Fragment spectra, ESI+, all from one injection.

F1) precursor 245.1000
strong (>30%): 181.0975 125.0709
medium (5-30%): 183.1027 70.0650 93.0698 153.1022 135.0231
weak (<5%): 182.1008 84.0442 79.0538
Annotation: By mass alone: 153.1022 C8H13N2O+, 125.0709 C6H9N2O+, 93.0698 C7H9+, 70.0650 C4H8N+. tR 97 s.

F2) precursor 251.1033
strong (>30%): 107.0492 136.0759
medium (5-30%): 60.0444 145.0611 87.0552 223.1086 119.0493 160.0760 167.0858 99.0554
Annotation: C12H15N2O4+; most likely C12H14N2O4 as [M+H]+. No structure assigned. Likely class: Carboxylic acids and derivatives. (p = 0.85). tR 98 s.
Fragment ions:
  60.0444 = C2H6NO+
  87.0552 = C3H7N2O+
  99.0554 = C4H7N2O+
  107.0492 = C7H7O+
  119.0493 = C8H7O+
  136.0759 = C8H10NO+
  145.0611 = C5H9N2O3+
  160.0760 = C10H10NO+ (loss of C2H5NO3)
  223.1086 = C11H15N2O3+ (loss of CO)
Structure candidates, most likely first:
  Cyclo-(D-seryl-tyrosyl), O=C1NC(Cc2ccc(O)cc2)C(=O)NC1CO as [M+H]+: 46%
  Ser-Tyr, NC(CO)C(=O)NC(Cc1ccc(O)cc1)C(=O)O as [M+H-H2O]+: 5%
  other: 49%

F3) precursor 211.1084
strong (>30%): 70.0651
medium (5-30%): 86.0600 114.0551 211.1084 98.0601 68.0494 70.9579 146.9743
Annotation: [M+H]+ of C10H14N2O3; a weak lead is Cyclic-Pro-hyp, O=C1C2CC(O)CN2C(=O)C2CCCN12 or something close to it. Likely class: Carboxylic acids and derivatives. (p = 0.58). tR 98 s.
Fragment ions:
  68.0494 = C4H6N+
  70.0651 = C4H8N+
  86.0600 = C4H8NO+
  98.0601 = C5H8NO+
  114.0551 = C5H8NO2+ (loss of C5H7NO)
  211.1084 = C10H15N2O3+ (precursor)
Structure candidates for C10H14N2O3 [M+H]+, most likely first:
  Cyclic-Pro-hyp, O=C1C2CC(O)CN2C(=O)C2CCCN12: 58%
  other: 42%

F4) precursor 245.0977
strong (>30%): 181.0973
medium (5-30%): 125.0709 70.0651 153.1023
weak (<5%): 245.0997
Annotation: Unassigned. tR 99 s.

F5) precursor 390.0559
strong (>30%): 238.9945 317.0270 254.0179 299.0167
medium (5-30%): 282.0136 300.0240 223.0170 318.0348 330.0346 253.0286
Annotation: Neutral losses: C2H4O2 to 330.0346. tR 100 s.

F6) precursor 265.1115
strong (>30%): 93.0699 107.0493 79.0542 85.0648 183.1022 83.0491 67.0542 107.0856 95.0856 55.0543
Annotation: C11H21O5S+; most likely C11H20O5S as [M+H]+. No structure assigned. (p = 0.81). tR 100 s.
Fragment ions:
  55.0543 = C4H7+
  67.0542 = C5H7+
  79.0542 = C6H7+
  83.0491 = C5H7O+
  85.0648 = C5H9O+
  93.0699 = C7H9+
  95.0856 = C7H11+
  107.0493 = C7H7O+
  107.0856 = C8H11+
  183.1022 = C10H15O3+ (loss of CH6O2S)

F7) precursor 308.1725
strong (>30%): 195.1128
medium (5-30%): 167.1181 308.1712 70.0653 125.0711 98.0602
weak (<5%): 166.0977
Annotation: C14H22N5O3+; most likely C14H21N5O3 as [M+H]+. No structure assigned. (p = 0.76). tR 105 s.
Fragment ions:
  70.0653 = C4H8N+
  98.0602 = C5H8NO+
  125.0711 = C6H9N2O+
  166.0977 = C8H12N3O+
  167.1181 = C9H15N2O+
  195.1128 = C10H15N2O2+
  308.1712 = C14H22N5O3+ (precursor)

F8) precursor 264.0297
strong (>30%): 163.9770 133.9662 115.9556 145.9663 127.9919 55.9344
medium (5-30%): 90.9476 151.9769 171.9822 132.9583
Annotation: Likely inorganic or metal-containing ion. (p = 0.65). tR 107 s.

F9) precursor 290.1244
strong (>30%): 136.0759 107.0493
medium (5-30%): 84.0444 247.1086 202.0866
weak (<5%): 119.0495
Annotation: Ion formula probably C12H20NO7+. This scan alone may not settle the call. (p = 0.84). tR 109 s.
Fragment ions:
  84.0444 = C4H6NO+
  107.0493 = C7H7O+
  119.0495 = C8H7O+
  136.0759 = C8H10NO+

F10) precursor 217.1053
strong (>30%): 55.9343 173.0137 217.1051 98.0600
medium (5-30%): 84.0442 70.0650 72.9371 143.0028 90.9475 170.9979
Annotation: By mass alone: 98.0600 C5H8NO+, 84.0442 C4H6NO+, 70.0650 C4H8N+. tR 109 s.

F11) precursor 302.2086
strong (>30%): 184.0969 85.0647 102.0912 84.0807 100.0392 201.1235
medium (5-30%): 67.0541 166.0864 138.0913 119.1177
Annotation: Ion formula probably C14H28N3O4+. (p = 0.70). tR 112 s.
Fragment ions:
  67.0541 = C5H7+
  84.0807 = C5H10N+
  85.0647 = C5H9O+
  100.0392 = C4H6NO2+
  102.0912 = C5H12NO+
  119.1177 = C5H15N2O+
  138.0913 = C8H12NO+
  166.0864 = C9H12NO2+
  184.0969 = C9H14NO3+
  201.1235 = C9H17N2O3+
Structure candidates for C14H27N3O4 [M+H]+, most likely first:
  NCCCCCN(O)C(=O)CCC(=O)NCCCCC=O (in silico): 12%
  other: 88%

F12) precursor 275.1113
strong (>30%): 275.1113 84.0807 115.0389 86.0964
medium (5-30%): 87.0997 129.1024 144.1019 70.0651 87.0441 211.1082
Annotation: By mass alone: 144.1019 C7H14NO2+, 129.1024 C6H13N2O+, 115.0389 C5H7O3+, 87.0441 C4H7O2+, 86.0964 C5H12N+, 84.0807 C5H10N+, 70.0651 C4H8N+. tR 112 s.

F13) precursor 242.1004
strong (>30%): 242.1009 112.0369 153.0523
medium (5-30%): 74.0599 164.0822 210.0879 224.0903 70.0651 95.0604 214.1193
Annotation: [M+Na]+ of C9H17NO5; best candidate, uncertain: pantothenic acid, CC(C)(CO)C(O)C(=O)NCCC(=O)O. (p = 0.58). tR 114 s.
Fragment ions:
  70.0651 = C4H8N+
  74.0599 = C3H8NO+
  112.0369 = C3H7NNaO2+
  153.0523 = C6H10NaO3+ (loss of C3H7NO2)
  224.0903 = C9H15NNaO4+ (loss of H2O)
  242.1009 = C9H17NNaO5+ (precursor)
Structure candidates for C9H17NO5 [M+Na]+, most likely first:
  pantothenic acid, CC(C)(CO)C(O)C(=O)NCCC(=O)O: 58%
  other: 42%

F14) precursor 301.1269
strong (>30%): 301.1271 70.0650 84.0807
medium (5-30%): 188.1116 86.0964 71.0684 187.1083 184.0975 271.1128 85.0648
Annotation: By mass alone: 86.0964 C5H12N+, 85.0648 C5H9O+, 84.0807 C5H10N+, 70.0650 C4H8N+. tR 120 s.

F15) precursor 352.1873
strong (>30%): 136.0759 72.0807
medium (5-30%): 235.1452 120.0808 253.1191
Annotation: [M+H]+ of C17H25N3O5; a weak lead is Tyr-Ala-Val, CC(NC(=O)C(N)Cc1ccc(O)cc1)C(=O)NC(C(=O)O)C(C)C or something close to it. (p = 0.51). tR 120 s.
Fragment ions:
  72.0807 = C4H10N+
  120.0808 = C8H10N+
  136.0759 = C8H10NO+
  235.1452 = C13H19N2O2+
  253.1191 = C12H17N2O4+ (loss of C5H9NO)
Structure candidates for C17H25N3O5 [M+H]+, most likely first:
  Tyr-Val-Ala, CC(NC(=O)C(NC(=O)C(N)Cc1ccc(O)cc1)C(C)C)C(=O)O: 7%
  Tyr-Ala-Val, CC(NC(=O)C(N)Cc1ccc(O)cc1)C(=O)NC(C(=O)O)C(C)C: 6%
  other: 87%

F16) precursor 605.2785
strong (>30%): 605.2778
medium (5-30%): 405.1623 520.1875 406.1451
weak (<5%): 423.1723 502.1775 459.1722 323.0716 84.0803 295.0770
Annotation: Ion formula probably C24H41N6O12+. This scan alone may not settle the call. (p = 0.70). tR 121 s.
Fragment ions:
  84.0803 = C5H10N+
  295.0770 = C9H15N2O9+
  405.1623 = C15H25N4O9+
  406.1451 = C15H24N3O10+
  423.1723 = C15H27N4O10+
  459.1722 = C18H27N4O10+
  502.1775 = C19H28N5O11+
  520.1875 = C19H30N5O12+ (loss of C5H11N)
  605.2778 = C24H41N6O12+ (precursor)
Structure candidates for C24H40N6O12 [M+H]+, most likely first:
  CC(O)C(=O)NC(C)C(=O)NC(CCC(=O)NC(CCCC(N)C(=O)O)C(=O)NC(C)C(=O)NC(C)C(=O)O)C(=O)O: 25%
  other: 75%

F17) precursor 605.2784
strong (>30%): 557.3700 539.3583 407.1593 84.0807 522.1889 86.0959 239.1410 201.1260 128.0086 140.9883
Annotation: Ion formula C24H41N6O12+; adduct and structure open. This scan alone may not settle the call. (p = 0.97). tR 126 s.
Fragment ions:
  84.0807 = C5H10N+
  86.0959 = C5H12N+
  128.0086 = C3H2N3O3+
  201.1260 = C12H15N3+•
  239.1410 = C15H17N3+•
  407.1593 = C20H25NO8+•

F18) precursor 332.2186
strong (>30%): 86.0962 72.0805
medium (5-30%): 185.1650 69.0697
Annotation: C15H30N3O5+; most likely C15H29N3O5 as [M+H]+. No structure assigned. Likely class: Polypeptides. (p = 0.96). tR 126 s.
Fragment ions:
  69.0697 = C5H9+
  72.0805 = C4H10N+
  86.0962 = C5H12N+
  185.1650 = C10H21N2O+
Structure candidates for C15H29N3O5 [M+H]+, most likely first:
  Ile-Ile-Ser, CCC(C)C(N)C(=O)NC(C(=O)NC(CO)C(=O)O)C(C)CC: 9%
  Ile-Leu-Ser, CCC(C)C(N)C(=O)NC(CC(C)C)C(=O)NC(CO)C(=O)O: 8%
  Leu-Ile-Ser, CCC(C)C(NC(=O)C(N)CC(C)C)C(=O)NC(CO)C(=O)O: 7%
  Leu-Leu-Ser, CC(C)CC(N)C(=O)NC(CC(C)C)C(=O)NC(CO)C(=O)O: 5%
  other: 71%

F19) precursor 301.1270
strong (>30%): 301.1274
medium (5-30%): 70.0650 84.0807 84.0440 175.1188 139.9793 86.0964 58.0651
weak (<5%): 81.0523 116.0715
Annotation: By mass alone: 86.0964 C5H12N+, 84.0807 C5H10N+, 84.0440 C4H6NO+, 70.0650 C4H8N+, 58.0651 C3H8N+. tR 129 s.

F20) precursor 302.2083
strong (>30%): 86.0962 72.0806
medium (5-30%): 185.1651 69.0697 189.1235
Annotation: [M+H]+ of C14H27N3O4; a weak lead is Ile-Val-Ala, CCC(C)C(N)C(=O)NC(C(=O)NC(C)C(=O)O)C(C)C or something close to it. Likely class: Polypeptides. (p = 0.51). tR 133 s.
Fragment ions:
  69.0697 = C5H9+
  72.0806 = C4H10N+
  86.0962 = C5H12N+
  185.1651 = C10H21N2O+
  189.1235 = C8H17N2O3+
Structure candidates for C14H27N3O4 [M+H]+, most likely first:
  Ile-Val-Ala, CCC(C)C(N)C(=O)NC(C(=O)NC(C)C(=O)O)C(C)C: 24%
  Val-Ile-Ala, CCC(C)C(NC(=O)C(N)C(C)C)C(=O)NC(C)C(=O)O: 4%
  Leu-Val-Ala, CC(C)CC(N)C(=O)NC(C(=O)NC(C)C(=O)O)C(C)C: 3%
  other: 69%

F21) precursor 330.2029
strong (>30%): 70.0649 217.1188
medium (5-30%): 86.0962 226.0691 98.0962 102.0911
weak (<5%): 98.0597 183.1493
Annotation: [M+H]+ of C15H27N3O5; a weak lead is Ile-Pro-Thr, CCC(C)C(N)C(=O)N1CCCC1C(=O)NC(C(=O)O)C(C)O or something close to it. Likely class: Carboxylic acids and derivatives. (p = 0.60). tR 133 s.
Fragment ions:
  70.0649 = C4H8N+
  86.0962 = C5H12N+
  98.0597 = C5H8NO+
  98.0962 = C6H12N+
  102.0911 = C5H12NO+
  183.1493 = C10H19N2O+
  217.1188 = C9H17N2O4+
Structure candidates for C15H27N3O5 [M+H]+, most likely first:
  Ile-Pro-Thr, CCC(C)C(N)C(=O)N1CCCC1C(=O)NC(C(=O)O)C(C)O: 60%
  Leu-Pro-Thr, CC(C)CC(N)C(=O)N1CCCC1C(=O)NC(C(=O)O)C(C)O: 12%
  other: 28%

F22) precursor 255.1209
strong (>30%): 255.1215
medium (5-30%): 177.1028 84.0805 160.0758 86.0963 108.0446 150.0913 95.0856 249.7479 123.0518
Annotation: By mass alone: 150.0913 C9H12NO+, 108.0446 C6H6NO+, 95.0856 C7H11+, 86.0963 C5H12N+, 84.0805 C5H10N+. tR 134 s.

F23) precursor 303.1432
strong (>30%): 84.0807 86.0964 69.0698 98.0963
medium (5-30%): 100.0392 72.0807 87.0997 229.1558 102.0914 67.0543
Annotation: By mass alone: 102.0914 C5H12NO+, 100.0392 C4H6NO2+, 98.0963 C6H12N+, 86.0964 C5H12N+, 84.0807 C5H10N+, 72.0807 C4H10N+, 69.0698 C5H9+, 67.0543 C5H7+. tR 134 s.

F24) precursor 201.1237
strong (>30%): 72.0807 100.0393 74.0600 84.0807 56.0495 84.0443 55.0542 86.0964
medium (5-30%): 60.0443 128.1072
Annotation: C9H17N2O3+; most likely C9H16N2O3 as [M+H]+. No structure assigned. (p = 0.76). tR 139 s.
Fragment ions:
  55.0542 = C4H7+
  56.0495 = C3H6N+
  60.0443 = C2H6NO+
  72.0807 = C4H10N+
  74.0600 = C3H8NO+
  84.0443 = C4H6NO+
  84.0807 = C5H10N+
  86.0964 = C5H12N+
  100.0393 = C4H6NO2+
  128.1072 = C7H14NO+ (loss of C2H3NO2)
Structure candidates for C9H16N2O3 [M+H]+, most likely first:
  CC(C)CC1N=C(O)C(CO)N=C1O: 10%
  3-[(1R)-1-hydroxyethyl]-6-propan-2-ylpiperazine-2,5-dione, CC(C)C1NC(=O)C(C(C)O)NC1=O: 5%
  other: 85%

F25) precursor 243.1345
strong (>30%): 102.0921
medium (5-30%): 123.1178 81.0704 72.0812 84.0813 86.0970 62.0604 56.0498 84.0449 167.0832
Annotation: C11H19N2O4+; most likely C11H18N2O4 as [M+H]+. No structure assigned. (p = 0.84). tR 139 s.
Fragment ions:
  56.0498 = C3H6N+
  62.0604 = C2H8NO+
  72.0812 = C4H10N+
  81.0704 = C6H9+
  84.0449 = C4H6NO+
  84.0813 = C5H10N+
  86.0970 = C5H12N+
  102.0921 = C5H12NO+
  123.1178 = C9H15+

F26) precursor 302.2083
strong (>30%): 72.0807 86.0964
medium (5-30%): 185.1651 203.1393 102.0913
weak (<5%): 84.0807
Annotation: [M+H]+ of C14H27N3O4; a weak lead is Ile-Val-Ala, CCC(C)C(N)C(=O)NC(C(=O)NC(C)C(=O)O)C(C)C or something close to it. (p = 0.51). tR 140 s.
Fragment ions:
  72.0807 = C4H10N+
  84.0807 = C5H10N+
  86.0964 = C5H12N+
  102.0913 = C5H12NO+
  185.1651 = C10H21N2O+
  203.1393 = C9H19N2O3+ (loss of C5H9NO)
Structure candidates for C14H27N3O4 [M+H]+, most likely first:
  Ile-Val-Ala, CCC(C)C(N)C(=O)NC(C(=O)NC(C)C(=O)O)C(C)C: 24%
  Val-Ile-Ala, CCC(C)C(NC(=O)C(N)C(C)C)C(=O)NC(C)C(=O)O: 4%
  Leu-Val-Ala, CC(C)CC(N)C(=O)NC(C(=O)NC(C)C(=O)O)C(C)C: 3%
  other: 69%

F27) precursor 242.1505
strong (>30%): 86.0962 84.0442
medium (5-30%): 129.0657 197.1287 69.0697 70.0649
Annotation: [M+H]+ of C11H19N3O3; a weak lead is CC(C)CC1NC(=O)C(CCC(N)=O)NC1=O or something close to it. Likely class: Carboxylic acids and derivatives. (p = 0.63). tR 149 s.
Fragment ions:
  69.0697 = C5H9+
  70.0649 = C4H8N+
  84.0442 = C4H6NO+
  86.0962 = C5H12N+
  129.0657 = C5H9N2O2+
  197.1287 = C10H17N2O2+ (loss of CH3NO)
Structure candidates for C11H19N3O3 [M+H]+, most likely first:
  CC(C)CC1NC(=O)C(CCC(N)=O)NC1=O: 63%
  other: 37%

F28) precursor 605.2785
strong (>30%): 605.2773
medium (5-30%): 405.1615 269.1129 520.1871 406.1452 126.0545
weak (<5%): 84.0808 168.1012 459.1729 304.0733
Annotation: By mass alone: 84.0808 C5H10N+. tR 150 s.

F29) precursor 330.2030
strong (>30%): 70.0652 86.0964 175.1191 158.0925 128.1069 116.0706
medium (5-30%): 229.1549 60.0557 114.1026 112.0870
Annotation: Ion formula probably C15H28N3O5+. (p = 0.61). tR 153 s.
Fragment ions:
  70.0652 = C4H8N+
  86.0964 = C5H12N+
  112.0870 = C5H10N3+
  114.1026 = C5H12N3+
  116.0706 = C5H10NO2+
  128.1069 = C7H14NO+
  158.0925 = C6H12N3O2+
  229.1549 = C11H21N2O3+
Structure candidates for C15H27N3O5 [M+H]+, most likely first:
  Ile-Pro-Thr, CCC(C)C(N)C(=O)N1CCCC1C(=O)NC(C(=O)O)C(C)O: 10%
  Thr-Pro-Ile, CCC(C)C(NC(=O)C1CCCN1C(=O)C(N)C(C)O)C(=O)O: 8%
  Ile-Thr-Pro, CCC(C)C(N)C(=O)NC(C(=O)N1CCCC1C(=O)O)C(C)O: 6%
  Leu-Thr-Pro, CC(C)CC(N)C(=O)NC(C(=O)N1CCCC1C(=O)O)C(C)O: 5%
  Thr-Ile-Pro, CCC(C)C(NC(=O)C(N)C(C)O)C(=O)N1CCCC1C(=O)O: 4%
  other: 67%

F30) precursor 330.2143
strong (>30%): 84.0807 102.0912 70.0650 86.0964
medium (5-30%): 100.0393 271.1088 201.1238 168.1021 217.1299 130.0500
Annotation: Ion formula probably C14H28N5O4+. This spectrum alone may not be enough to confirm it. (p = 0.65). tR 155 s.
Fragment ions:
  70.0650 = C4H8N+
  84.0807 = C5H10N+
  86.0964 = C5H12N+
  100.0393 = C4H6NO2+
  102.0912 = C5H12NO+
  130.0500 = C5H8NO3+
  168.1021 = C9H14NO2+
  201.1238 = C9H17N2O3+
  217.1299 = C8H17N4O3+

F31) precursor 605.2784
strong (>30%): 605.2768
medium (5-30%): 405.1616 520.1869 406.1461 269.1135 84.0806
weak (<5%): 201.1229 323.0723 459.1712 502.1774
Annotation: By mass alone: 84.0806 C5H10N+. tR 155 s.

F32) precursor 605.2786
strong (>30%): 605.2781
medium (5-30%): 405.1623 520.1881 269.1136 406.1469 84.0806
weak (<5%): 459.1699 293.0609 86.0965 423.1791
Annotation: By mass alone: 86.0965 C5H12N+, 84.0806 C5H10N+. tR 159 s.

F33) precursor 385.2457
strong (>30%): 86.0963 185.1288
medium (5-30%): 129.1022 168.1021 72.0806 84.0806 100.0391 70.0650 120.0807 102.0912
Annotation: C18H33N4O5+; most likely C18H32N4O5 as [M+H]+. No structure assigned. (p = 0.72). tR 161 s.
Fragment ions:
  70.0650 = C4H8N+
  72.0806 = C4H10N+
  84.0806 = C5H10N+
  86.0963 = C5H12N+
  100.0391 = C4H6NO2+
  102.0912 = C5H12NO+
  120.0807 = C8H10N+
  129.1022 = C6H13N2O+
  168.1021 = C9H14NO2+
  185.1288 = C9H17N2O2+

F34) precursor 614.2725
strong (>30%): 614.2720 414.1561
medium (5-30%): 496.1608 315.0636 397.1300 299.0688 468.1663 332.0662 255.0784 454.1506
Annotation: Ranked ion formulas (unconfirmed): C31H40N3O10+ (score 0.60, explains 92%). If C31H40N3O10+: fragment formulas: 496.1608 C26H26NO9+, 468.1663 C25H26NO8+, 454.1506 C24H24NO8+, 414.1561 C22H24NO7+, 397.1300 C22H21O7+, 332.0662 C18H10N3O4+. tR 164 s.

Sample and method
Source: Streptomyces coelicolor
Mass spectrometer: Orbitrap ID-X
Sample metadata: extract: butanol; method: Orbitrap ID-X LC-MS/MS
Dataset: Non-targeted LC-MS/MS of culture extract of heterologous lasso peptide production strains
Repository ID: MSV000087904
